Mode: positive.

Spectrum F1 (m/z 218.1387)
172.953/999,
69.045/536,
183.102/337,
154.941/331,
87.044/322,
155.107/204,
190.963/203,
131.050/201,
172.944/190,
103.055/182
Composition C10H20NO4+; not identified further. Retention time: 1.4 min.

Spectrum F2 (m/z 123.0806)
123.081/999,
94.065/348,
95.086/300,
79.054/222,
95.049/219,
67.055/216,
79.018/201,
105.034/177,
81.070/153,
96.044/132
C8H11O+; most likely C8H10O as [M+H]+. No structure assigned. Retention time: 1.4 min.
Candidates for C8H10O [M+H]+, with the chance of each: 1-Phenylethanol, CC(O)c1ccccc1 12% | 2-Phenylethanol, OCCc1ccccc1 5% | 2-Methylbenzyl alcohol, Cc1ccccc1CO 5% | other 78%
Peaks: m/z 67.055 C5H7+ loss of C3H4O | m/z 79.018 C5H3O+ loss of C3H8 | m/z 79.054 C6H7+ loss of C2H4O | m/z 81.070 C6H9+ loss of C2H2O | m/z 95.049 C6H7O+ loss of C2H4 | m/z 95.086 C7H11+ loss of CO | m/z 123.081 precursor

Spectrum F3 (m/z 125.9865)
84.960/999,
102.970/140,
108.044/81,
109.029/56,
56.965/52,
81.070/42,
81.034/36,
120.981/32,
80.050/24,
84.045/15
Probably not a sample metabolite as such: calcium adduct ion, CaC3H4NO2+. Retention time: 1.4 min.

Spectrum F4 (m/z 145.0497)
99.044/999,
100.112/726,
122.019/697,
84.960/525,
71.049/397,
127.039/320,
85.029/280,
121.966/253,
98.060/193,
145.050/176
Composition C6H9O4+; not identified further. Retention time: 1.5 min.

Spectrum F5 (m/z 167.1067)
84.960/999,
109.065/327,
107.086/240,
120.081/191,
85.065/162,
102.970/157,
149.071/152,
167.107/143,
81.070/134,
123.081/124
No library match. No formula scored well. Losses from the precursor: C2H4O2 to 107.086. By mass alone: 123.081 C8H11O+, 120.081 C8H10N+, 109.065 C7H9O+, 107.086 C8H11+, 85.065 C5H9O+, 81.070 C6H9+. Retention time: 1.5 min.

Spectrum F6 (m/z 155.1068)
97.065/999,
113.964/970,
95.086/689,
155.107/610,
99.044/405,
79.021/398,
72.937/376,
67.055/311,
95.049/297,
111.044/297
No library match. No formula scored well. Losses from the precursor: C4H8 to 99.044, C2H4O2 to 95.086. By mass alone: 111.044 C6H7O2+, 99.044 C5H7O2+, 97.065 C6H9O+, 95.086 C7H11+, 95.049 C6H7O+, 67.055 C5H7+. Retention time: 1.5 min.

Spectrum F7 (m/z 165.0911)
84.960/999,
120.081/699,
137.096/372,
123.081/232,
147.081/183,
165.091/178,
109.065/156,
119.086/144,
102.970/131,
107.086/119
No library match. No formula scored well. Losses from the precursor: H2O to 147.081, CO to 137.096, C2H2O to 123.081, CH2O2 to 119.086. By mass alone: 137.096 C9H13O+, 123.081 C8H11O+, 120.081 C8H10N+, 119.086 C9H11+, 109.065 C7H9O+, 107.086 C8H11+. Retention time: 1.6 min.

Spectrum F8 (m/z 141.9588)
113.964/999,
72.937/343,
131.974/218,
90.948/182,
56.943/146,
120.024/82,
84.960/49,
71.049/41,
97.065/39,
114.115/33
Likely inorganic or metal-containing ion. Retention time: 1.6 min.

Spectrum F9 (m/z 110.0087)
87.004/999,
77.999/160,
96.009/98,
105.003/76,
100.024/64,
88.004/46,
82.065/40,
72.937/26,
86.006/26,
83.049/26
Probably not a sample metabolite as such: magnesium adduct ion, MgC3H4NO2+. Retention time: 1.6 min.

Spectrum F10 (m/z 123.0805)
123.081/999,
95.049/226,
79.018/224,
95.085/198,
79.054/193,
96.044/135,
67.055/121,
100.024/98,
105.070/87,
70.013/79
C8H11O+; most likely C8H10O as [M+H]+. No structure assigned. Retention time: 1.6 min.
Peaks: m/z 67.055 C5H7+ loss of C3H4O | m/z 79.018 C5H3O+ loss of C3H8 | m/z 79.054 C6H7+ loss of C2H4O | m/z 95.049 C6H7O+ loss of C2H4 | m/z 95.085 C7H11+ loss of CO | m/z 105.070 C8H9+ loss of H2O | m/z 123.081 precursor

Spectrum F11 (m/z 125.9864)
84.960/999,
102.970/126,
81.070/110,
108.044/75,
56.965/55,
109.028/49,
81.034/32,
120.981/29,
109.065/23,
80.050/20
Probably not a sample metabolite as such: calcium adduct ion, CaC3H4NO2+. Retention time: 1.6 min.

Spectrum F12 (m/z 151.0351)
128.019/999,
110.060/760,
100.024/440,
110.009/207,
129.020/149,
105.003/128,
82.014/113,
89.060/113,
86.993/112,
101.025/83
Probably not a sample metabolite as such: magnesium adduct ion, MgC5H7N2O2+. This scan alone may not settle the call. Retention time: 1.6 min.

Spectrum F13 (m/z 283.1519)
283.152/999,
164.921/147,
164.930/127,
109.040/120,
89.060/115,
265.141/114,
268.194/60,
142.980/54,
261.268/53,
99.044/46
Ion formula probably C13H24NaO5+. Another ion of the same compound would help confirm this. Retention time: 1.6 min.

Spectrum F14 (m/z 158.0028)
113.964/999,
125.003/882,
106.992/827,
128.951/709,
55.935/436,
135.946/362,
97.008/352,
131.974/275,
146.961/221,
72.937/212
Probably not a sample metabolite as such: iron adduct ion, FeC5H10O2+. Retention time: 1.6 min.

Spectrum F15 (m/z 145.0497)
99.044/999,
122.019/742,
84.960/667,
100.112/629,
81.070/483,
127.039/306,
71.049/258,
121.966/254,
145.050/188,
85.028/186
Composition C6H9O4+; not identified further. Much of the strong signal is not assigned to this ion. Retention time: 1.7 min.

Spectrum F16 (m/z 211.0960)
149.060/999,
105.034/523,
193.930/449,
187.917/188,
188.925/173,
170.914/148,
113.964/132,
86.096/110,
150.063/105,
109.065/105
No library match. No formula scored well. By mass alone: 109.065 C7H9O+. Retention time: 1.7 min.

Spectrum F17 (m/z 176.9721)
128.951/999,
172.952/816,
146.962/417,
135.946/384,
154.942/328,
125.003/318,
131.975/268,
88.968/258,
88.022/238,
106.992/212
Likely inorganic or metal-containing ion. Retention time: 1.7 min.

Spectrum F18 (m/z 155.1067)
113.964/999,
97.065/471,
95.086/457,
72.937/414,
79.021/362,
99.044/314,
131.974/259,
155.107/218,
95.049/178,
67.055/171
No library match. No formula scored well. Losses from the precursor: C4H8 to 99.044, C2H4O2 to 95.086. By mass alone: 99.044 C5H7O2+, 97.065 C6H9O+, 95.086 C7H11+, 95.049 C6H7O+, 67.055 C5H7+. Retention time: 1.7 min.

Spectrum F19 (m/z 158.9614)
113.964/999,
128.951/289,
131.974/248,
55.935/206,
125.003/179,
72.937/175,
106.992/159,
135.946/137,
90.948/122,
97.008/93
Likely inorganic or metal-containing ion. Retention time: 1.7 min.

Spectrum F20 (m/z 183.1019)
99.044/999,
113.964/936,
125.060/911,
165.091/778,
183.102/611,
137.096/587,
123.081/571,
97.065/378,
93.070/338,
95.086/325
C10H15O3+; most likely C10H14O3 as [M+H]+. No structure assigned. Retention time: 1.7 min.
Peaks: m/z 93.070 C7H9+ loss of C3H6O3 | m/z 95.086 C7H11+ loss of C3H4O3 | m/z 97.065 C6H9O+ loss of C4H6O2 | m/z 99.044 C5H7O2+ loss of C5H8O | m/z 123.081 C8H11O+ loss of C2H4O2 | m/z 125.060 C7H9O2+ loss of C3H6O | m/z 137.096 C9H13O+ loss of CH2O2 | m/z 165.091 C10H13O2+ loss of H2O | m/z 183.102 precursor

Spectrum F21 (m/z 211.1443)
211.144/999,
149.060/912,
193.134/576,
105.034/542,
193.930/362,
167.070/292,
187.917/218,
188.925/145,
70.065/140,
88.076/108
Composition C11H19N2O2+; not identified further. Retention time: 1.7 min.

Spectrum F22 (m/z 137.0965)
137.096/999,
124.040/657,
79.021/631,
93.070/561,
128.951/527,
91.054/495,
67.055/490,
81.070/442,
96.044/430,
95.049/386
Ion formula probably C9H13O+. Retention time: 1.7 min.

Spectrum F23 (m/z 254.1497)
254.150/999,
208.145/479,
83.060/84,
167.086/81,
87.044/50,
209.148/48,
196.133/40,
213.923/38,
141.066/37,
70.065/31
Ion formula probably C12H20N3O3+. Another ion of the same compound would help confirm this. Retention time: 1.8 min.
Peaks: m/z 70.065 C4H8N+ loss of C8H12N2O3 | m/z 83.060 C4H7N2+ loss of C8H13NO3 | m/z 87.044 C4H7O2+ loss of C8H13N3O | m/z 141.066 C6H9N2O2+ loss of C6H11NO | m/z 196.133 C11H18NO2+ loss of CH2N2O | m/z 208.145 C11H18N3O+ loss of CH2O2 | m/z 254.150 precursor

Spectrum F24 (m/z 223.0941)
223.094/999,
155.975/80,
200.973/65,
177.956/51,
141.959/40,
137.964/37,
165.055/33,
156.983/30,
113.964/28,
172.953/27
Composition C10H16NaO4+; not identified further. Another ion of the same compound would help confirm this. Retention time: 1.8 min.

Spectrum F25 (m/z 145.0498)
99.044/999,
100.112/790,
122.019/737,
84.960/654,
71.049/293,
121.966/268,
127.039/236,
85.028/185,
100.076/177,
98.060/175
Composition C6H9O4+; not identified further. Much of the strong signal is not assigned to this ion. Retention time: 1.8 min.

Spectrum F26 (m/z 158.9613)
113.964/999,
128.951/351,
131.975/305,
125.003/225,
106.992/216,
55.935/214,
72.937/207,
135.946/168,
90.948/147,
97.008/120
Likely inorganic or metal-containing ion. Retention time: 1.9 min.

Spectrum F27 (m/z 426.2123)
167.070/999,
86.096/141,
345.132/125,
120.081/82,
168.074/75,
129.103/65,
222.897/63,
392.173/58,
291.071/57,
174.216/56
C21H32NO8+; most likely C21H28O8 as [M+NH4]+. No structure assigned. This scan alone may not settle the call. Retention time: 1.9 min.
Candidates for C21H28O8 [M+NH4]+, with the chance of each: CCOC(c1cc(OC)c(O)c(OC)c1)C(CO)c1cc(OC)c(O)c(OC)c1 14% | other 86%
Peaks: m/z 167.070 C9H11O3+ | m/z 345.132 C19H21O6+ loss of C2H11NO2

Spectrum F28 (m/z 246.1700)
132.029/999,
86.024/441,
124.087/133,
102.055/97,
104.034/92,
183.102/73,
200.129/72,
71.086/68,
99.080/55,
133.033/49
Ion formula probably C12H24NO4+. Retention time: 1.9 min.
Peaks: m/z 71.086 C5H11+ loss of C7H13NO4 | m/z 86.024 C3H4NO2+ loss of C9H20O2 | m/z 99.080 C6H11O+ loss of C6H13NO3 | m/z 102.055 C4H8NO2+ loss of C8H16O2 | m/z 104.034 C3H6NO3+ loss of C9H18O | m/z 132.029 C4H6NO4+ loss of C8H18 | m/z 183.102 C10H15O3+ loss of C2H9NO | m/z 200.129 C10H18NO3+ loss of C2H6O

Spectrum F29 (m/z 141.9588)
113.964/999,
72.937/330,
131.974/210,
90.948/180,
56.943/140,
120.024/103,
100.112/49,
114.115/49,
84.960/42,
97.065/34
Likely inorganic or metal-containing ion. Retention time: 1.9 min.

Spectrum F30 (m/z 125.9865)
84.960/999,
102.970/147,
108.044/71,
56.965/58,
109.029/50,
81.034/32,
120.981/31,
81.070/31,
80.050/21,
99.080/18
Probably not a sample metabolite as such: calcium adduct ion, CaC3H4NO2+. Retention time: 2.0 min.
